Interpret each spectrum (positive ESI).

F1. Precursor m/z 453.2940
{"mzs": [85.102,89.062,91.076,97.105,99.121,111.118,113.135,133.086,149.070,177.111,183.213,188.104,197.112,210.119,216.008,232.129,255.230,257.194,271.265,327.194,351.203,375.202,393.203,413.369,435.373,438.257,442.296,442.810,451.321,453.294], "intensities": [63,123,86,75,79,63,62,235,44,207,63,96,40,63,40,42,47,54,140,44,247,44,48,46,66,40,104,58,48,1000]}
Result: Small ions: 111.118 C8H15+, 91.076 C4H11O2+, 85.102 C6H13+. RT 415 s.

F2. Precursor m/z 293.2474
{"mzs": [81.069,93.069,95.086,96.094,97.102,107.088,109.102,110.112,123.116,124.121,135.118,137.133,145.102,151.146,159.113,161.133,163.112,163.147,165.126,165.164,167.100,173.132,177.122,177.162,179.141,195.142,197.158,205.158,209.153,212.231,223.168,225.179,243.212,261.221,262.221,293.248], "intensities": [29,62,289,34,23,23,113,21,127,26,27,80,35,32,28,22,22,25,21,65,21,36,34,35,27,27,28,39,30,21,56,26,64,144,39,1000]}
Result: Neutral losses: CH4O to 261.221. Tentatively the lipid FA 18:3 methyl ester (C19H32O2, [M+H]+). RT 413 s.

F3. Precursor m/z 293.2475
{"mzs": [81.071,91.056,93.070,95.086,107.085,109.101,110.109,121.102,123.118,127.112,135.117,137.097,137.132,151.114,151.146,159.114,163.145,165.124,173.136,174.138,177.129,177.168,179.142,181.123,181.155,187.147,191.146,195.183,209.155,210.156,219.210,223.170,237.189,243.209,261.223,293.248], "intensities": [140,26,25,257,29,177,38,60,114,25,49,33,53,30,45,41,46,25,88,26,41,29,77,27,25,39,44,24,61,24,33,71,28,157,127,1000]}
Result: Neutral losses: CH4O to 261.223. Tentatively the lipid FA 18:3 methyl ester (C19H32O2, [M+H]+). RT 412 s.

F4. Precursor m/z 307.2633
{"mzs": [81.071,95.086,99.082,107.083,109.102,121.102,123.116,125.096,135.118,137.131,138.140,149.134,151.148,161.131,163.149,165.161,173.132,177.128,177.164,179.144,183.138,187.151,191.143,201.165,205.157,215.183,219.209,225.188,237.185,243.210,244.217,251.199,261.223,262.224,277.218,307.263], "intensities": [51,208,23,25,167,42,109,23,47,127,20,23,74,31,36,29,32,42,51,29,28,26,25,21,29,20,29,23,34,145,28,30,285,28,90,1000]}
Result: Neutral losses: C2H6O to 261.223. Tentatively the lipid FA 18:3 ethyl ester (C20H34O2, [M+H]+). RT 430 s.

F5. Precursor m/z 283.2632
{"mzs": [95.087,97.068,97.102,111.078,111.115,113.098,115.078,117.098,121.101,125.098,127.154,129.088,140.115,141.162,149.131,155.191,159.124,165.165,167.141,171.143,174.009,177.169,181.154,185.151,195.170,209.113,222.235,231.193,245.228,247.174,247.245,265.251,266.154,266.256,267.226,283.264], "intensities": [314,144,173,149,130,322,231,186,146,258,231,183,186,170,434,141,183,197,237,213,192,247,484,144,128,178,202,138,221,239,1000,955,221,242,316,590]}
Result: Assigned ions: 265.251 C18H33O+, 95.087 C7H11+. Composition C18H35O2+; not identified further. Much of the strong signal is not assigned to this ion. RT 394 s.

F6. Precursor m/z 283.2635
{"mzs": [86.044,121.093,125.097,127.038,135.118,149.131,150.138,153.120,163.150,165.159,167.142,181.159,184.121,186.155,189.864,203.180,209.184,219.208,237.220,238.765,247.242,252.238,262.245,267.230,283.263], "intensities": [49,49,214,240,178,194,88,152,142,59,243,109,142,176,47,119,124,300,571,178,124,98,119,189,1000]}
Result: Neutral losses: 2 H2O to 247.242. Fragments: 267.230 C17H31O2+, 247.242 C18H31+, 237.220 C16H29O+, 167.142 C11H19O+, 149.131 C11H17+, 125.097 C8H13O+. Probably FA 16:1 ethyl ester, C18H34O2, as [M+H]+. RT 430 s.

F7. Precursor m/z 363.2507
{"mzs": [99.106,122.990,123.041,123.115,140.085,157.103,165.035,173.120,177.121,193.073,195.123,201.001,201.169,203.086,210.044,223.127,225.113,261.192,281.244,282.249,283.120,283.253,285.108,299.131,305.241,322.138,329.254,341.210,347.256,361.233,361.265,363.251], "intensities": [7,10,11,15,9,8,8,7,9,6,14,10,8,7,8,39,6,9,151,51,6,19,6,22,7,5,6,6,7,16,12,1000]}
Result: Ion formula probably C20H36NaO4+. A better scan would help confirm this. RT 396 s.

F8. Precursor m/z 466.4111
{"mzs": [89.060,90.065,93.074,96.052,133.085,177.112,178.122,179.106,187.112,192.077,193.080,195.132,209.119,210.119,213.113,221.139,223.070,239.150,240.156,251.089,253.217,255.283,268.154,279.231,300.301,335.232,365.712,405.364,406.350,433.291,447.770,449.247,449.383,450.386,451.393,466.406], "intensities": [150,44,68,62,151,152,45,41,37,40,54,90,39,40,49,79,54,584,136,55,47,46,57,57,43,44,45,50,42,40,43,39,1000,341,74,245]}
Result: Neutral losses: NH3 to 449.383. Fragment formulas: 449.383 C25H53O6+, 239.150 C10H23O6+. Tentatively CCCCCCCCCCCCCCCOCCOCCOCCOCCOCCO or a related isomer (C25H52O6, [M+NH4]+). RT 468 s.
Chance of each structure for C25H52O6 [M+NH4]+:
- CCCCCCCCCCCCCCCOCCOCCOCCOCCOCCO, p=0.54
- not listed, p=0.46

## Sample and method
Species: Homo sapiens
Mass spectrometer: maXis
Preparation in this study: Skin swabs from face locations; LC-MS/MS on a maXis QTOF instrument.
Sample: treatment: no cleanser (washout, water only); time: end of washout, week 4; material: facial skin swab
Data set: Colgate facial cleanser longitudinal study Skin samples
Keywords: Facial cleanser, skin, temporal
